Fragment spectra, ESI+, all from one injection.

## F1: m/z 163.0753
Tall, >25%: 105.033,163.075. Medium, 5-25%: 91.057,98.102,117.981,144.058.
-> C10H11O2+; most likely C10H10O2 as [M+H]+. No structure assigned. Estimated probability 0.84. It comes off at 33 s.
Candidates for C10H10O2 [M+H]+, with the chance of each: Allyl benzoate, C=CCOC(=O)c1ccccc1 (0.34); Benzoylacetone, CC(=O)CC(=O)c1ccccc1 (0.15); 1-(7-methoxycyclohepta-1,3,4,6-tetraen-1-yl)ethanone, COC1=CC=C=CC=C1C(C)=O (0.12); not listed (0.39)

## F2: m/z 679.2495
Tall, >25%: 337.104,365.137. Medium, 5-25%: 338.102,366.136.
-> Formula candidates: C35H39N2O12+, score 0.09. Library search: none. It comes off at 39 s.

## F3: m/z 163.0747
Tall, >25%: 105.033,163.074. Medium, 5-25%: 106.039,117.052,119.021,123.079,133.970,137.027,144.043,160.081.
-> Ion formula probably C10H11O2+. Estimated probability 0.66. It comes off at 39 s.
Candidates for C10H10O2 [M+H]+, with the chance of each: Benzoylacetone, CC(=O)CC(=O)c1ccccc1 (0.30); Allyl benzoate, C=CCOC(=O)c1ccccc1 (0.05); not listed (0.65)

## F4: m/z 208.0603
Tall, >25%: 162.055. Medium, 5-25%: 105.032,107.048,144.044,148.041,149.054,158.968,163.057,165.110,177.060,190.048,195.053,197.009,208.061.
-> Mass differences fit H2O to 190.048, CH2O2 to 162.055. C10H10NO4+; most likely C10H9NO4 as [M+H]+. No structure assigned. This scan alone may not settle the call. Estimated probability 0.88. It comes off at 41 s.

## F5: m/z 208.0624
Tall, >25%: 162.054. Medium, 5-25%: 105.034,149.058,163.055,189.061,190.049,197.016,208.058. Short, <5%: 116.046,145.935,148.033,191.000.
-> Ion formula probably C7H14NO4S+. This scan alone may not settle the call. It comes off at 42 s.

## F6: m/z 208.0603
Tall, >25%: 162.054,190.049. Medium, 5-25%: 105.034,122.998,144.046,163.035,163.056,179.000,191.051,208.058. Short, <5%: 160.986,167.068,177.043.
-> Mass differences fit H2O to 190.049, CH2O2 to 162.054. C10H10NO4+; most likely C10H9NO4 as [M+H]+. No structure assigned. This scan alone may not settle the call. Estimated probability 0.88. It comes off at 43 s.

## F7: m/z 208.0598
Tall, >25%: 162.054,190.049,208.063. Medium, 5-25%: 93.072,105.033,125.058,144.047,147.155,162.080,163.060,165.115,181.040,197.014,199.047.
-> Mass differences fit H2O to 190.049, CH2O2 to 162.054. Assigned ions: 190.049 C10H8NO3+, 162.054 C9H8NO2+, 105.033 C7H5O+. Ion formula probably C10H10NO4+. Estimated probability 0.83. It comes off at 44 s.

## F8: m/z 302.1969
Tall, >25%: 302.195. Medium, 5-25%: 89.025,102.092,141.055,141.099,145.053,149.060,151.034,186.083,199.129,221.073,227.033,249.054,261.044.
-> Ion formula probably C15H28NO5+. This scan alone may not settle the call. It comes off at 46 s.

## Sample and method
Organism or sample type: Homo sapiens
Acquired on: maXis
Material: feces
Data set: Danone fermentation study
Accession: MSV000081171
